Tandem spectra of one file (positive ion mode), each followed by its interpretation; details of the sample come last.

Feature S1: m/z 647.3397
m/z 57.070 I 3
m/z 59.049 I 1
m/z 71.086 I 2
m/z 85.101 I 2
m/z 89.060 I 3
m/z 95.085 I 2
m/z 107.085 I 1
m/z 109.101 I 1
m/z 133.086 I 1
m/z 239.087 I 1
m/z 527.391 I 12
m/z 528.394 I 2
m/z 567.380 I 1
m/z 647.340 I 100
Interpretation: Low-mass fragments fit 133.086 C6H13O3+, 109.101 C8H13+, 107.085 C8H11+, 95.085 C7H11+, 89.060 C4H9O2+, 85.101 C6H13+, 71.086 C5H11+, 59.049 C3H7O+, 57.070 C4H9+. RT 491 s.

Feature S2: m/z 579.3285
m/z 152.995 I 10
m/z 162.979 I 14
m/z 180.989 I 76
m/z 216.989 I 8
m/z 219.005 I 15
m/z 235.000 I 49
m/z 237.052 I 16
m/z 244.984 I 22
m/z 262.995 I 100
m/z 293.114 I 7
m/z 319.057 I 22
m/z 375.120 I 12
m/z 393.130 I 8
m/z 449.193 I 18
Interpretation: Tentative composition C28H52O10P+. Estimated probability 0.67. RT 493 s.
Annotated peaks: m/z 152.995 C3H6O5P+ | m/z 162.979 C4H4O5P+ | m/z 180.989 C4H6O6P+ | m/z 216.989 C7H6O6P+ | m/z 219.005 C7H8O6P+ | m/z 235.000 C7H8O7P+ | m/z 237.052 C8H14O6P+ | m/z 244.984 C8H6O7P+ | m/z 262.995 C8H8O8P+ | m/z 293.114 C12H22O6P+ | m/z 393.130 C16H26O9P+ | m/z 449.193 C20H34O9P+

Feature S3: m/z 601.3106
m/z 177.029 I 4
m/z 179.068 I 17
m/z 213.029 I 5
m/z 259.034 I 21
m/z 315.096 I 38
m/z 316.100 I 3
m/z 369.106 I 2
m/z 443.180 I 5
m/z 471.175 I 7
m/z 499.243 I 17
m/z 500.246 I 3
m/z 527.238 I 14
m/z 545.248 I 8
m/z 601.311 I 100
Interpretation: C28H51NaO10P+; most likely C28H51O10P as [M+Na]+. No structure assigned. Estimated probability 0.84. RT 493 s.
Annotated peaks: m/z 177.029 C4H11NaO4P+ | m/z 179.068 C8H12NaO3+ | m/z 213.029 C7H11NaO4P+ | m/z 259.034 C8H13NaO6P+ | m/z 315.096 C12H21NaO6P+ | m/z 369.106 C15H23NaO7P+ | m/z 443.180 C19H33NaO8P+ | m/z 471.175 C20H33NaO9P+ | m/z 499.243 C23H41NaO8P+ | m/z 527.238 C24H41NaO9P+ | m/z 545.248 C24H43NaO10P+ | m/z 601.311 C28H51NaO10P+ (precursor)

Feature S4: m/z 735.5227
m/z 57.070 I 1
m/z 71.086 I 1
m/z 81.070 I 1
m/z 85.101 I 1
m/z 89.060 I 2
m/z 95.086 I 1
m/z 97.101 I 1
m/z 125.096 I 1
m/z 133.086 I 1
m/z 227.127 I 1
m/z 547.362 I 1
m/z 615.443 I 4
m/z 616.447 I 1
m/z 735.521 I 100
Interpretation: Tentative composition C37H76NaO12+. A better scan would help confirm this. Estimated probability 0.73. RT 493 s.
Annotated peaks: m/z 57.070 C4H9+ | m/z 71.086 C5H11+ | m/z 81.070 C6H9+ | m/z 85.101 C6H13+ | m/z 89.060 C4H9O2+ | m/z 95.086 C7H11+ | m/z 97.101 C7H13+ | m/z 125.096 C8H13O+ | m/z 133.086 C6H13O3+ | m/z 227.127 C12H19O4+ | m/z 615.443 C32H64NaO9+ | m/z 735.521 C37H76NaO12+ (precursor)
Ranked candidates for C37H76O12 [M+Na]+: 0.16 CCCCCCCCCCCCCCCOCCOCCOCCOCCOCCOCCOCCOCCOCCOCCOCCO | 0.84 other

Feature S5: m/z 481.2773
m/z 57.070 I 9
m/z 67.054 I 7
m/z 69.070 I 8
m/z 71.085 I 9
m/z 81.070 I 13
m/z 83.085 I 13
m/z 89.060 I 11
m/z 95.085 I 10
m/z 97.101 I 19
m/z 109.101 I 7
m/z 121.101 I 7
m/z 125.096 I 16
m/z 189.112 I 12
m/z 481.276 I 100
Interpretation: C24H42NaO8+; most likely C24H42O8 as [M+Na]+. No structure assigned. Another ion of the same compound would help confirm this. Estimated probability 0.83. RT 494 s.
Annotated peaks: m/z 57.070 C4H9+ | m/z 67.054 C5H7+ | m/z 69.070 C5H9+ | m/z 71.085 C5H11+ | m/z 81.070 C6H9+ | m/z 83.085 C6H11+ | m/z 89.060 C4H9O2+ | m/z 95.085 C7H11+ | m/z 97.101 C7H13+ | m/z 109.101 C8H13+ | m/z 121.101 C9H13+ | m/z 125.096 C8H13O+ | m/z 189.112 C9H17O4+ | m/z 481.276 C24H42NaO8+ (precursor)

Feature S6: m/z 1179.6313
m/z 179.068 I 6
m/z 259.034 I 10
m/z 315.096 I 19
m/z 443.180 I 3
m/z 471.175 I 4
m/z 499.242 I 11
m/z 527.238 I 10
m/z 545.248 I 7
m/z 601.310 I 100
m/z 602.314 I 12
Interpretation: Ion formula C56H102NaO20P2+; adduct and structure open. Another ion of the same compound would help confirm this. Some main peaks are unassigned, so the spectrum may be mixed. RT 494 s.

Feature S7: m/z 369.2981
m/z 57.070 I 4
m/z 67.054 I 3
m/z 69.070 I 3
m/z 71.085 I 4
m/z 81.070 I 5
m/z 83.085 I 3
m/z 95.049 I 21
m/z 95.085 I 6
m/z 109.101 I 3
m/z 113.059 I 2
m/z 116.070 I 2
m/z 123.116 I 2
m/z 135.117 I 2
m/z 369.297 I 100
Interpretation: Tentative composition C20H42NaO4+. Estimated probability 0.63. RT 497 s.
Annotated peaks: m/z 57.070 C4H9+ | m/z 67.054 C5H7+ | m/z 69.070 C5H9+ | m/z 71.085 C5H11+ | m/z 81.070 C6H9+ | m/z 83.085 C6H11+ | m/z 95.049 C6H7O+ | m/z 95.085 C7H11+ | m/z 109.101 C8H13+ | m/z 113.059 C6H9O2+ | m/z 123.116 C9H15+ | m/z 135.117 C10H15+ | m/z 369.297 C20H42NaO4+ (precursor)

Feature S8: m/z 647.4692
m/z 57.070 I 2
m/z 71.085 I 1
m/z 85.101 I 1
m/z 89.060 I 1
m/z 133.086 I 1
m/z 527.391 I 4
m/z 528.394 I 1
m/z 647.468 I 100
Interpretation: Tentative composition C33H68NaO10+. Estimated probability 0.61. RT 497 s.
Annotated peaks: m/z 57.070 C4H9+ | m/z 71.085 C5H11+ | m/z 85.101 C6H13+ | m/z 89.060 C4H9O2+ | m/z 133.086 C6H13O3+ | m/z 527.391 C28H56NaO7+ | m/z 647.468 C33H68NaO10+ (precursor)
Ranked candidates for C33H68O10 [M+Na]+: 0.46 CCCCCCCCCCCCCCCOCCOCCOCCOCCOCCOCCOCCOCCOCCO | 0.54 other

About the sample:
Source given for the study: built environment
Mass spectrometer: Q Exactive
Preparation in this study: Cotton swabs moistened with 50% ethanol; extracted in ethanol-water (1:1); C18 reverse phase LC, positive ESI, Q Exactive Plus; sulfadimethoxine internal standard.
Extract: 50% ethanol
Method: C18 positive ESI Q Exactive Plus
Setting: office building
Surface location: garbage_can
Material: metal surface swab
Data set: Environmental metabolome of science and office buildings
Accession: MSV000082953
